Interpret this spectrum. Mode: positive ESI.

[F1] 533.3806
81.0700 1 C6H9+
93.0697 1 C7H9+
95.0856 2 C7H11+
97.1012 1 C7H13+
107.0854 2 C8H11+
121.1011 1 C9H13+
123.0420 1 C5H8NaO2+
125.0959 2
137.1326 1 C10H17+
191.1049 1 C10H16NaO2+
275.1257 1 C14H20NaO4+
317.1722 5 C17H26NaO4+
453.3358 3
533.3828 100 precursor
What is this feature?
Ion C30H54NaO6+, likely [M+Na]+ of C30H54O6; structure open. Observed at 374 s.

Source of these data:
Acquired on: Q Exactive
This injection: method: C18 positive ESI Q Exactive Plus; run type: blank
Title: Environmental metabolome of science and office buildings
